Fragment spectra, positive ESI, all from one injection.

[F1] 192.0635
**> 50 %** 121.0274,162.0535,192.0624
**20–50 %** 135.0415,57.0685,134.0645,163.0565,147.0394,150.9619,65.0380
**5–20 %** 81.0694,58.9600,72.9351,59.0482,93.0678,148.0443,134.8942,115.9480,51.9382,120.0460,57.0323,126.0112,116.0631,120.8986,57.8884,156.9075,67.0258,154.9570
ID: Neutral losses: CH2O to 162.0535. Small ions: 81.0694 C6H9+, 65.0380 C5H5+, 59.0482 C3H7O+, 57.0685 C4H9+, 57.0323 C3H5O+. It comes off at 5.1 min.

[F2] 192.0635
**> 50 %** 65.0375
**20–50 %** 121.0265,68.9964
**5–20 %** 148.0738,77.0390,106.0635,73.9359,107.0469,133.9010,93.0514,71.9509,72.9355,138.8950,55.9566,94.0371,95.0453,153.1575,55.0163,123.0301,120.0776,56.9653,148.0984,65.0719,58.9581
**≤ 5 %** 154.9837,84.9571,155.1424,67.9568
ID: Ion C10H10NO3+, likely [M+H]+ of C10H9NO3; structure open. It comes off at 5.2 min.
Peak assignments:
- 65.0375 C5H5+
- 68.9964 C3HO2+
- 77.0390 C6H5+
- 106.0635 C7H8N+ (loss of C3H2O3)
- 121.0265 C7H5O2+ (loss of C3H5NO)
- 148.0738 C9H10NO+ (loss of CO2)

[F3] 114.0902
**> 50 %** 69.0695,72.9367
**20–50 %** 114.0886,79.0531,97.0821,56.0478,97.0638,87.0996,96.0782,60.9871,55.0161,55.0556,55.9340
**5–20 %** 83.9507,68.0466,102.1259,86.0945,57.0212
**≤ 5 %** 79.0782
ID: Ion formula C6H12NO+; adduct and structure open. It comes off at 5.2 min.

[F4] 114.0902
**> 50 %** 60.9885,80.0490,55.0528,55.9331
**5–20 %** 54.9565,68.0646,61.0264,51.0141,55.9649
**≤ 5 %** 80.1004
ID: Ion C6H12NO+, likely [M+H]+ of C6H11NO; structure open. Some main peaks are unassigned, so the spectrum may be mixed. It comes off at 5.2 min.

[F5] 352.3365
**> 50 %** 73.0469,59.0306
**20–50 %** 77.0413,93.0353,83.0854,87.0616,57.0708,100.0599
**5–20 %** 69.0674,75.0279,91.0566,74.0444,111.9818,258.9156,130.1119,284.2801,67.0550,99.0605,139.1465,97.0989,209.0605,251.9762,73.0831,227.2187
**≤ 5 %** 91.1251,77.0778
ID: Small ions: 139.1465 C10H19+, 83.0854 C6H11+. It comes off at 5.2 min.

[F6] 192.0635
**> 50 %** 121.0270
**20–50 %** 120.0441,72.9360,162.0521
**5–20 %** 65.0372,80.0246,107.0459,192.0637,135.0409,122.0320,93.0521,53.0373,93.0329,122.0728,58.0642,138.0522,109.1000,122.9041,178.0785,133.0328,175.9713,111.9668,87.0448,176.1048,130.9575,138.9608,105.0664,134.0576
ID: Best ion formula, uncertain: C10H10NO3+. It comes off at 5.2 min.
Peak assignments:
- 53.0373 C4H5+
- 65.0372 C5H5+
- 80.0246 C5H4O+•
- 93.0329 C6H5O+ (loss of C4H5NO2)
- 120.0441 C7H6NO+ (loss of C3H4O2)
- 121.0270 C7H5O2+ (loss of C3H5NO)
- 192.0637 C10H10NO3+ (precursor)

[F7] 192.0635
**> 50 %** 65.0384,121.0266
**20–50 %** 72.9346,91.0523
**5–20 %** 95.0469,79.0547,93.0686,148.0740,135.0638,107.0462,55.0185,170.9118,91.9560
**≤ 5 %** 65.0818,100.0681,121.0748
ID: Ion C10H10NO3+, likely [M+H]+ of C10H9NO3; structure open. It comes off at 5.3 min.
Peak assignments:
- 65.0384 C5H5+
- 93.0686 C7H9+ (loss of C3HNO3)
- 121.0266 C7H5O2+ (loss of C3H5NO)
- 148.0740 C9H10NO+ (loss of CO2)

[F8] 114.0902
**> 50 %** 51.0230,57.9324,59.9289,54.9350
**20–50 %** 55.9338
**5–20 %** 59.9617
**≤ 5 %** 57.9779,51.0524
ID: Best ion formula, uncertain: C6H12NO+. Some main peaks are unassigned, so the spectrum may be mixed. It comes off at 5.3 min.

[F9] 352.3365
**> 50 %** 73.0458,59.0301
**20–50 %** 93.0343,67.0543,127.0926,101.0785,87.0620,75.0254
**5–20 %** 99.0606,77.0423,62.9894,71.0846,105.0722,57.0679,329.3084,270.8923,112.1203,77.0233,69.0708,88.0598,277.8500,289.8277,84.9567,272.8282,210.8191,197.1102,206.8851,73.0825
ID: Small ions: 77.0233 C2H5O3+, 71.0846 C5H11+, 67.0543 C5H7+. It comes off at 5.3 min.

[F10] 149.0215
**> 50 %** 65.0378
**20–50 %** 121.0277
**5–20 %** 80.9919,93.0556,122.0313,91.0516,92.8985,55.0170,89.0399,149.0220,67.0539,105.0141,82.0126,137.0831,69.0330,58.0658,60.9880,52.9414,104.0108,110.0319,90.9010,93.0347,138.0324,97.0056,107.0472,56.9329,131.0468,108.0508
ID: Best ion formula, uncertain: C8H5O3+. It comes off at 5.4 min.
Peak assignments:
- 65.0378 C5H5+ (loss of C3O3)
- 121.0277 C7H5O2+ (loss of CO)
- 149.0220 C8H5O3+ (precursor)

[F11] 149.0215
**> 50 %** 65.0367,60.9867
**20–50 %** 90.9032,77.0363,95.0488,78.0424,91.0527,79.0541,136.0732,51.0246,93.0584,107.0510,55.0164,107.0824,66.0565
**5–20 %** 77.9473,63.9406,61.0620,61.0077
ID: Best ion formula, uncertain: C8H5O3+. This scan alone may not settle the call. Some main peaks are unassigned, so the spectrum may be mixed. It comes off at 5.4 min.

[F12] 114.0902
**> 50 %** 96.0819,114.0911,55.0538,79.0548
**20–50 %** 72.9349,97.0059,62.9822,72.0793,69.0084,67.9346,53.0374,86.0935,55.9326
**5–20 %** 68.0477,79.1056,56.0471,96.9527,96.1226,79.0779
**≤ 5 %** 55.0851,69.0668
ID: Ion C6H12NO+, likely [M+H]+ of C6H11NO; structure open. It comes off at 5.4 min.

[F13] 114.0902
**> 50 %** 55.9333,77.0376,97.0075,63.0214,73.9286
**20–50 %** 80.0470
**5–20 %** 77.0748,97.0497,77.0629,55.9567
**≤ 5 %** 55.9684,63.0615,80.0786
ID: Ion formula C6H12NO+; adduct and structure open. This scan alone may not settle the call. Some main peaks are unassigned, so the spectrum may be mixed. It comes off at 5.4 min.

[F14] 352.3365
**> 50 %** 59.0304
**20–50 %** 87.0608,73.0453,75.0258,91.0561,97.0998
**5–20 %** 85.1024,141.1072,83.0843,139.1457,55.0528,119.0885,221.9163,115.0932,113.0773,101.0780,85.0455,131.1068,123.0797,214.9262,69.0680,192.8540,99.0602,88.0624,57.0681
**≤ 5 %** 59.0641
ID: Small ions: 97.0998 C7H13+, 83.0843 C6H11+, 55.0528 C4H7+. It comes off at 5.4 min.

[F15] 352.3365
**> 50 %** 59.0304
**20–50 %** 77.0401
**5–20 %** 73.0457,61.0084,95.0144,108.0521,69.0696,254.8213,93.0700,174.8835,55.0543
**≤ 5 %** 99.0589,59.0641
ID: Small ions: 93.0700 C7H9+, 69.0696 C5H9+, 55.0543 C4H7+. It comes off at 5.4 min.

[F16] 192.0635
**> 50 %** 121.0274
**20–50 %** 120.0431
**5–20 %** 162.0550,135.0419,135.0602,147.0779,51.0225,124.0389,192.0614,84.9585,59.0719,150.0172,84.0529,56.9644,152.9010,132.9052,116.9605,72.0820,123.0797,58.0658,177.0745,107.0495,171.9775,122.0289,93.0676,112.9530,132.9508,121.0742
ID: Ion C10H10NO3+, likely [M+H]+ of C10H9NO3; structure open. It comes off at 5.5 min.
Peak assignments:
- 51.0225 C4H3+
- 120.0431 C7H6NO+ (loss of C3H4O2)
- 121.0274 C7H5O2+ (loss of C3H5NO)
- 124.0389 C6H6NO2+ (loss of C4H4O)
- 135.0419 C8H7O2+ (loss of C2H3NO)
- 150.0172 C7H4NO3+ (loss of C3H6)

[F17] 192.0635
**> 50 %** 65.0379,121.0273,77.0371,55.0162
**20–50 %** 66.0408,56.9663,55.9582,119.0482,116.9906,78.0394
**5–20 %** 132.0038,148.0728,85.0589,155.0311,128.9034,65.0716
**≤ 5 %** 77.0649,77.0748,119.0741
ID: Best ion formula, uncertain: C10H10NO3+. It comes off at 5.5 min.
Peak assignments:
- 65.0379 C5H5+
- 77.0371 C6H5+
- 119.0482 C8H7O+ (loss of C2H3NO2)
- 121.0273 C7H5O2+ (loss of C3H5NO)

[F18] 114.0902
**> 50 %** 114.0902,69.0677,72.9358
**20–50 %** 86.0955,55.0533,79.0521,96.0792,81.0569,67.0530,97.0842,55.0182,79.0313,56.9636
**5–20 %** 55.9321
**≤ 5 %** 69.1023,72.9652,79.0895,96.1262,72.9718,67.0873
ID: Ion C6H12NO+, likely [M+H]+ of C6H11NO; structure open. It comes off at 5.5 min.

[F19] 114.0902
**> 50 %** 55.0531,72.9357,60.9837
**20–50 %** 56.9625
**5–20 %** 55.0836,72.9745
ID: Ion formula C6H12NO+; adduct and structure open. This scan alone may not settle the call. Some main peaks are unassigned, so the spectrum may be mixed. It comes off at 5.5 min.

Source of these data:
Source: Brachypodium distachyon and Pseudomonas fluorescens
Acquired on: 6520 Quadrupole Time-of-Flight LC/MS
Preparation in this study: Nutrient solution centrifuged, 1.6 mL dried and redissolved in 100 uL water; 20 uL injected on C18 (Hypersil Gold AQ) column, water/acetonitrile formic acid gradient, Agilent 6520 qTOF, positive mode, m/z 100-1500.
Strain: Bd21 and SBW25
Material: plant growth solution
Project: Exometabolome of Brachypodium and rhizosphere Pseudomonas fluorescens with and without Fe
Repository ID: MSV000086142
